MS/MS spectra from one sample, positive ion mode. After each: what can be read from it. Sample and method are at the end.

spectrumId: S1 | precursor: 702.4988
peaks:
113.0600 | 100 (C6H9O2+) / 89.0603 | 52 (C4H9O2+) / 105.0339 | 40 (C7H5O+) / 227.2003 | 25 (C14H27O2+) / 133.0860 | 16 / 173.0597 | 15 / 69.0342 | 12 (C4H5O+) / 87.0446 | 11 (C4H7O2+)
73.0291 | 8 (C3H5O2+) / 228.2037 | 7
END
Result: Likely CCCCCCCCCCCC(=O)OCCOCCOCCOCCOCCOCCOCCOCCOCCOCCOCCO or a close isomer (C34H68O13, [M+NH4]+). Elutes at 20.8 min.
Candidates for C34H68O13 [M+NH4]+, with the chance of each: CCCCCCCCCCCC(=O)OCCOCCOCCOCCOCCOCCOCCOCCOCCOCCOCCO 71%; other 29%

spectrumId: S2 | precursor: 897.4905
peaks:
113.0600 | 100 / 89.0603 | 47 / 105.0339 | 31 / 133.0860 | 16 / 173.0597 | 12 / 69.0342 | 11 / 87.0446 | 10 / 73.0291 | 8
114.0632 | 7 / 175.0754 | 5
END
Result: Small ions: 89.0603 C4H9O2+, 87.0446 C4H7O2+, 73.0291 C3H5O2+. Possible markers: 89.0603 (polyethylene glycol unit). Elutes at 20.8 min.

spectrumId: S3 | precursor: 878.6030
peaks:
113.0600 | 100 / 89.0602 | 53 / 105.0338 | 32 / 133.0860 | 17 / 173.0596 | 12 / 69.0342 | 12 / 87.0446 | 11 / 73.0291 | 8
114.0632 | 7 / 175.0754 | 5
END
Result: Small ions: 89.0602 C4H9O2+, 87.0446 C4H7O2+, 73.0291 C3H5O2+. Possible markers: 89.0602 (polyethylene glycol unit). Elutes at 20.7 min.

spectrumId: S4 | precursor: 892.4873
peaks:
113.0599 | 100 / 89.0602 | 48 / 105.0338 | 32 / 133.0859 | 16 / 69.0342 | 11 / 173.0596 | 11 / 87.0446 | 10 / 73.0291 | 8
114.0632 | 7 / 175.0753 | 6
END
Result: Small ions: 89.0602 C4H9O2+, 87.0446 C4H7O2+, 73.0291 C3H5O2+. Possible markers: 89.0602 (polyethylene glycol unit). Elutes at 20.8 min.

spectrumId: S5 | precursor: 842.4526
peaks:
113.0600 | 100 (C6H9O2+) / 89.0602 | 45 (C4H9O2+) / 105.0339 | 33 (C7H5O+) / 133.0860 | 15 / 69.0342 | 13 (C4H5O+) / 173.0597 | 12 / 87.0446 | 10 (C4H7O2+) / 73.0291 | 8 (C3H5O2+)
114.0632 | 6 / 175.0755 | 5 (C11H11O2+)
END
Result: C42H68NO16+; most likely C42H64O16 as [M+NH4]+. No structure assigned. Elutes at 20.8 min.

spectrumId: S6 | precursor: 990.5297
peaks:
113.0600 | 100 (C6H9O2+) / 89.0603 | 47 (C4H9O2+) / 105.0339 | 28 (C7H5O+) / 133.0860 | 17 / 173.0596 | 12 / 87.0446 | 10 (C4H7O2+) / 69.0342 | 8 (C4H5O+) / 73.0291 | 8 (C3H5O2+)
114.0633 | 7 / 175.0755 | 5 (C11H11O2+)
END
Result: Best ion formula, uncertain: C48H80NO20+. Elutes at 20.7 min.

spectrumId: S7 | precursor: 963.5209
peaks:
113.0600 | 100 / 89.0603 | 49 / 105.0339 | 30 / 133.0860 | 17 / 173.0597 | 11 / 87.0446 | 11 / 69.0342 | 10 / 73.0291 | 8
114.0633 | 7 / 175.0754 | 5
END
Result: Small ions: 89.0603 C4H9O2+, 87.0446 C4H7O2+, 73.0291 C3H5O2+. Possible markers: 89.0603 (polyethylene glycol unit). Elutes at 20.8 min.

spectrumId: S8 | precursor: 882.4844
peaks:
113.0600 | 100 (C6H9O2+) / 89.0602 | 48 (C4H9O2+) / 105.0339 | 32 (C7H5O+) / 133.0860 | 15 / 69.0342 | 12 (C4H5O+) / 173.0596 | 11 / 87.0446 | 10 (C4H7O2+) / 73.0291 | 8 (C3H5O2+)
114.0632 | 7 / 175.0754 | 5 (C11H11O2+)
END
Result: C45H72NO16+; most likely C45H68O16 as [M+NH4]+. No structure assigned. Elutes at 20.7 min.

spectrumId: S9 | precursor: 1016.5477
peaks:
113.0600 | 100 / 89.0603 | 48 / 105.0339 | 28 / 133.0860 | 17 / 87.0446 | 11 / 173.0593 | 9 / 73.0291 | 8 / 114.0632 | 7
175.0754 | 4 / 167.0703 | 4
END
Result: Small ions: 89.0603 C4H9O2+, 87.0446 C4H7O2+, 73.0291 C3H5O2+. Possible markers: 89.0603 (polyethylene glycol unit). Elutes at 20.8 min.

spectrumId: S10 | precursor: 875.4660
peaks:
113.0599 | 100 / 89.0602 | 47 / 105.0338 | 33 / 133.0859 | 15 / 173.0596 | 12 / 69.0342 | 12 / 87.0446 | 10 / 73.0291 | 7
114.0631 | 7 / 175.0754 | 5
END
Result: Small ions: 89.0602 C4H9O2+, 87.0446 C4H7O2+, 73.0291 C3H5O2+. Possible markers: 89.0602 (polyethylene glycol unit). Elutes at 20.7 min.

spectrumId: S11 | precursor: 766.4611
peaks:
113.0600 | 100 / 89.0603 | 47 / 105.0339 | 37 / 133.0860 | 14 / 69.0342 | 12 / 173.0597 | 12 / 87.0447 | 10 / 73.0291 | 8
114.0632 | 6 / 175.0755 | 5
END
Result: Small ions: 89.0603 C4H9O2+, 87.0447 C4H7O2+, 73.0291 C3H5O2+. Possible markers: 89.0603 (polyethylene glycol unit). Elutes at 20.8 min.

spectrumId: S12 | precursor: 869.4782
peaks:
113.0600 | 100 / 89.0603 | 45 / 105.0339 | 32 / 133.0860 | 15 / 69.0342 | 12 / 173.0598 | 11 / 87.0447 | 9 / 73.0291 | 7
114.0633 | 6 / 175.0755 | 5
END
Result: Small ions: 89.0603 C4H9O2+, 87.0447 C4H7O2+, 73.0291 C3H5O2+. Possible markers: 89.0603 (polyethylene glycol unit). Elutes at 20.8 min.

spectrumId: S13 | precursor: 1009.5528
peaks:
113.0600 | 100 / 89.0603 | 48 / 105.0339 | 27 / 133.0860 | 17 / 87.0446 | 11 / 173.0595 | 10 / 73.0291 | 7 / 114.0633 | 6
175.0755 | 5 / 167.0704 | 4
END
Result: Small ions: 89.0603 C4H9O2+, 87.0446 C4H7O2+, 73.0291 C3H5O2+. Possible markers: 89.0603 (polyethylene glycol unit). Elutes at 20.7 min.

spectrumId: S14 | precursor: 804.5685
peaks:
113.0600 | 100 (C6H9O2+) / 89.0602 | 46 (C4H9O2+) / 105.0338 | 35 (C7H5O+) / 227.2002 | 22 (C14H27O2+) / 173.0596 | 15 / 133.0860 | 15 / 69.0342 | 12 (C4H5O+) / 87.0446 | 10 (C4H7O2+)
73.0291 | 8 (C3H5O2+) / 114.0632 | 7
END
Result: Best ion formula, uncertain: C39H82NO15+. Elutes at 20.7 min.
Candidates for C39H78O15 [M+NH4]+, with the chance of each: CCCCCCCCCCCC(=O)OCCOCCOCCOCCOCCOCCOCCOCCOCCOCCOCCOCCOCCOC 27%; other 73%

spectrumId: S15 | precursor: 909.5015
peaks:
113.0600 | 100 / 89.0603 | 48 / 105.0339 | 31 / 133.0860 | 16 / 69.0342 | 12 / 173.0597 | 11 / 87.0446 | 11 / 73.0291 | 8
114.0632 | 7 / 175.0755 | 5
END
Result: Small ions: 89.0603 C4H9O2+, 87.0446 C4H7O2+, 73.0291 C3H5O2+. Possible markers: 89.0603 (polyethylene glycol unit). Elutes at 20.7 min.

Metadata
Organism: Theonella swinhoei
MS platform: Q Exactive
Study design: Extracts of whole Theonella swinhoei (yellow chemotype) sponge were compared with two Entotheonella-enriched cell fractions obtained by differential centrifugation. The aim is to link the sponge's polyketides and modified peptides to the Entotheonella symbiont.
Strain: yellow chemotype
Dataset: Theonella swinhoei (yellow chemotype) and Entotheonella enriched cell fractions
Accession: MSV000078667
